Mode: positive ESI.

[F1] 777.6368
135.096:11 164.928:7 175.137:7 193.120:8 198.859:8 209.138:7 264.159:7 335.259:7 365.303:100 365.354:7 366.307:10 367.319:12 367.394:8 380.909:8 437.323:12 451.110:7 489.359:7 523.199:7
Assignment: Tentative composition C51H85O5+. It comes off at 8.8 min.

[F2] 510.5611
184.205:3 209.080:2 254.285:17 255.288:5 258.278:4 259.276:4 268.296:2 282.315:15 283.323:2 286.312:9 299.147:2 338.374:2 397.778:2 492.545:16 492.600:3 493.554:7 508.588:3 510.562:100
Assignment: Tentative composition C34H72NO+. It comes off at 9.9 min.

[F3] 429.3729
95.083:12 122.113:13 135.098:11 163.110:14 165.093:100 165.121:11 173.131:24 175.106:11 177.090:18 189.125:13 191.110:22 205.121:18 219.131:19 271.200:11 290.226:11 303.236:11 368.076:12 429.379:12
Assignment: Tentative composition C29H49O2+. Much of the strong signal is not assigned to this ion. It comes off at 9.9 min.

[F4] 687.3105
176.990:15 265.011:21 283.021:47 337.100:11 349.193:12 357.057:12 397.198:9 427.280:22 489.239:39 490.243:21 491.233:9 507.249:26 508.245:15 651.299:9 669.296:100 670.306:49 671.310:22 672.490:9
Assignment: Precursor loses C6H12O6 to 507.249. No confident formula. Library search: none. It comes off at 5.8 min.

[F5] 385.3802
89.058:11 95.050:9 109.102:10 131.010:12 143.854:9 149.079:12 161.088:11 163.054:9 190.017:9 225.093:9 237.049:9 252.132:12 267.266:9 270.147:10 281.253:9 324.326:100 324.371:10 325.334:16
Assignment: Fragments with one fitting formula: 109.102 C8H13+, 95.050 C6H7O+. Ranked ion formulas (unconfirmed): C23H49N2O2+ 0.10. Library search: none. It comes off at 13.2 min.

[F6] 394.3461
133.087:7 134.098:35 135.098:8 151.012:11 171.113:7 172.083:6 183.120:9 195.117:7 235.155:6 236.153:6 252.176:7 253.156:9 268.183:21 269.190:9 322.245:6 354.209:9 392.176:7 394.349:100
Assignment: Tentative composition C28H44N+. The call may need more than this one scan. It comes off at 9.8 min.

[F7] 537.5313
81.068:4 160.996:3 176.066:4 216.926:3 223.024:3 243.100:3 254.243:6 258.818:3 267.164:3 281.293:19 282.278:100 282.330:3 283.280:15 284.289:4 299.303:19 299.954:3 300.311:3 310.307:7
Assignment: C34H69N2O2+; most likely C34H68N2O2 as [M+H]+. No structure assigned. This scan alone may not settle the call. It comes off at 12.2 min.
Ranked candidates for C34H68N2O2 [M+H]+: N-[2-(hexadecanoylamino)ethyl]hexadecanamide, CCCCCCCCCCCCCCCC(=O)NCCNC(=O)CCCCCCCCCCCCCCC: 22% | 2-hexyl-N-[2-(2-hexyldecanoylamino)ethyl]decanamide, CCCCCCCCC(CCCCCC)C(=O)NCCNC(=O)C(CCCCCC)CCCCCCCC: 3% | not listed: 75%
Peaks: 282.278: C18H36NO+

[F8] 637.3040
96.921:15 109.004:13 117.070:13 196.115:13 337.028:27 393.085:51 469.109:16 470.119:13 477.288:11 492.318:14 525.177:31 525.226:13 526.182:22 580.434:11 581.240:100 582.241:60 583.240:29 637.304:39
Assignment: Precursor loses C4H8 to 581.240. Fragments with one fitting formula: 117.070 C9H9+. No confident formula. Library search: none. It comes off at 8.0 min.

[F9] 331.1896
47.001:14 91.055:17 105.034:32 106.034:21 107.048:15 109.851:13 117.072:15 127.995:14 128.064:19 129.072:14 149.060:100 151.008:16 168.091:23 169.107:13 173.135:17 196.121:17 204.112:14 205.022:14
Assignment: Ion formula C20H27O4+; adduct and structure open. Much of the strong signal is not assigned to this ion. It comes off at 6.1 min.

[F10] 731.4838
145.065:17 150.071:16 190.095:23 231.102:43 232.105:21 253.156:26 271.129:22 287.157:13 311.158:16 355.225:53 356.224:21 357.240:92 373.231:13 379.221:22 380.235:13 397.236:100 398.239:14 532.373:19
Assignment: No confident formula. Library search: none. It comes off at 7.4 min.

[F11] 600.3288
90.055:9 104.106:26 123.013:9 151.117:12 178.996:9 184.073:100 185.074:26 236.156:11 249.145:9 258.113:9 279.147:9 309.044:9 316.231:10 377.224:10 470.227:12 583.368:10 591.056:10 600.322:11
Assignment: Tentative composition C30H51NO9P+. It comes off at 5.0 min.
Peaks: 377.224: C22H34O3P+ | 258.113: C15H16NO3+ | 184.073: C5H15NO4P+ | 178.996: CH8O8P+ | 90.055: C3H8NO2+

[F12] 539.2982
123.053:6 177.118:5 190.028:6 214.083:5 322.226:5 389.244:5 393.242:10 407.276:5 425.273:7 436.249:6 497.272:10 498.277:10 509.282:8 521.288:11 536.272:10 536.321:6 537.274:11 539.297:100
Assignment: Tentative composition C30H44NaO7+. It comes off at 8.3 min.

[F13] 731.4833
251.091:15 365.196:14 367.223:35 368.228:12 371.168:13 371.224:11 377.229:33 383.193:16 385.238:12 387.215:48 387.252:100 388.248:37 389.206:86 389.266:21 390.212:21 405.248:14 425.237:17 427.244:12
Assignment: Ranked ion formulas (unconfirmed): C41H67N2O9+ 0.12. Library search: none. It comes off at 6.5 min.

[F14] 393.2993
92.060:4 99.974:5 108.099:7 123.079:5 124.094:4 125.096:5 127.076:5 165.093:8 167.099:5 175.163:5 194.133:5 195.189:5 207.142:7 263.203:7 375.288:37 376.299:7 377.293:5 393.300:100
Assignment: Tentative composition C24H41O4+. It comes off at 7.1 min.

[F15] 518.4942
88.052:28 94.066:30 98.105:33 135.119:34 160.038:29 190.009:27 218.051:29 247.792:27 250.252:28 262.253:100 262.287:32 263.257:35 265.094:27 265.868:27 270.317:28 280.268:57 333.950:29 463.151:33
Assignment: Fragments with one fitting formula: 94.066 C6H8N+. No confident formula. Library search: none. It comes off at 10.6 min.

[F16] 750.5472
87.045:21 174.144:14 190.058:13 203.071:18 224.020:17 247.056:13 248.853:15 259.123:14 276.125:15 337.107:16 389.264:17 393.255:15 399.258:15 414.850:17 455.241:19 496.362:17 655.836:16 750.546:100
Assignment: Tentative composition C41H77NNaO9+. Another ion of the same compound would help confirm this. It comes off at 9.6 min.

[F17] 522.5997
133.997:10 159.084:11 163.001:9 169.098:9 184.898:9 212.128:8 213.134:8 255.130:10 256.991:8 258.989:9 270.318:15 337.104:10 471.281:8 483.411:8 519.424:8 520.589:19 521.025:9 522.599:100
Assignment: Tentative composition C36H76N+. This scan alone may not settle the call. It comes off at 10.4 min.

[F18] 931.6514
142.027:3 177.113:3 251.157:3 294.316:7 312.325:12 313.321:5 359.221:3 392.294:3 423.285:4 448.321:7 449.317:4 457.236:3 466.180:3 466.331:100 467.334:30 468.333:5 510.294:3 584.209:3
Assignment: Tentative composition C46H97N2O12P2+. It comes off at 7.0 min.
Peaks: 468.333: C26H46NO6+ | 313.321: C19H41N2O+ | 312.325: C20H42NO+ | 294.316: C20H40N+

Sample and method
Species named by the depositors: Porites
Instrument: maXis
Run details: method: maXis QTOF
Data set: Coral Interface Metabolomics
